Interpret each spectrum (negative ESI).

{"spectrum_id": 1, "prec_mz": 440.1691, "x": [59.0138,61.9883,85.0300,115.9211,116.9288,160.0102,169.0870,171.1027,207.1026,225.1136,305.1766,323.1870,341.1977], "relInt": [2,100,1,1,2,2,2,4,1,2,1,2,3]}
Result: Tentative formulas, best first: C17H31NO10P- (score 0.42, explains 84%). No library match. CE 27.5.

{"spectrum_id": 2, "prec_mz": 437.2026, "x": [57.0345,59.0138,71.0138,85.0295,89.0244,96.9601,99.0452,101.0244,113.0245,115.9208,125.0244,161.0454,293.1601,437.2039], "relInt": [70,100,32,17,12,11,62,34,10,11,22,8,10,25], "annotation": ["C3H5O-","C2H3O2-","C3H3O2-","C4H5O2-","C3H5O3-","","C5H7O2-","C4H5O3-","C5H5O3-","","C6H5O3-","C6H9O5-","","precursor"]}
Result: [M-H]- of C19H34O11; a weak lead is CC(CC(O)C(C)C)OC1OC(COC(=O)CC(C)(O)CC(=O)O)C(O)C(O)C1O or something close to it. CE 27.5.

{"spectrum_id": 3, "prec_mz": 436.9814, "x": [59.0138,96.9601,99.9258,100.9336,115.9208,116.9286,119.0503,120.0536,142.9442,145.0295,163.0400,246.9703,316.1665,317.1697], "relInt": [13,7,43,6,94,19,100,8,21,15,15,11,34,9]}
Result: By mass alone: 59.0138 C2H3O2-. No formula scored well. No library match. CE 27.5.

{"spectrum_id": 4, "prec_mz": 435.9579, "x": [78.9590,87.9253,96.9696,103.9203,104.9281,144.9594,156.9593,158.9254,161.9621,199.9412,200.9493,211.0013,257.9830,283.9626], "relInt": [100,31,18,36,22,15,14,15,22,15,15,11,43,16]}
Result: Likely inorganic or metal-containing ion. CE 27.5.

{"spectrum_id": 5, "prec_mz": 435.1083, "x": [59.0138,61.9883,82.9541,109.0294,123.0452,151.0401,177.0193,189.0192,199.1340,217.0141,219.0296,273.0766,341.0663,435.1073], "relInt": [35,15,12,21,14,34,23,45,16,33,12,14,100,37], "annotation": ["C2H3O2-","","","C6H5O2-","C7H7O2-","C8H7O3-","C9H5O4-","","","","C11H7O5-","C15H13O5-","","precursor"]}
Result: The ion is C24H19O8-. Likely class: Flavonoids. CE 27.5.

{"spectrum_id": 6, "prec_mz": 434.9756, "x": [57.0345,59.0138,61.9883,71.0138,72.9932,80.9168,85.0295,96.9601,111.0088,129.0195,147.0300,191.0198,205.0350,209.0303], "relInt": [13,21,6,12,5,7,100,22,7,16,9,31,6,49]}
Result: Tentative formulas, best first: C15H16BrO8S- (score 0.53, explains 89%). Under C15H16BrO8S-: peaks explained: 209.0303 C6H9O8-, 205.0350 C7H9O7-, 191.0198 C6H7O7-, 147.0300 C5H7O5-, 129.0195 C5H5O4-, 111.0088 C5H3O3-, 96.9601 HO4S-, 85.0295 C4H5O2-, 72.9932 C2HO3-, 71.0138 C3H3O2-, 59.0138 C2H3O2-, 57.0345 C3H5O-. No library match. CE 27.5.

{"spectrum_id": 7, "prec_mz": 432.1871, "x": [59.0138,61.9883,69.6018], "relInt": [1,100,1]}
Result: Tentative composition C19H30NO10-. CE 27.5.

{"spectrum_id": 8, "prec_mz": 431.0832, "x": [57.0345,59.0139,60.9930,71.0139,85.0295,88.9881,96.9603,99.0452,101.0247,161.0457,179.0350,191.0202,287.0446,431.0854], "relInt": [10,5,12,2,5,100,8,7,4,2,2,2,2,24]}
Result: By mass alone: 99.0452 C5H7O2-, 59.0139 C2H3O2-, 57.0345 C3H5O-. No formula scored well. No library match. CE 27.5.

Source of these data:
Study organism: Begonia cucullata
Instrument: Q Exactive
Title: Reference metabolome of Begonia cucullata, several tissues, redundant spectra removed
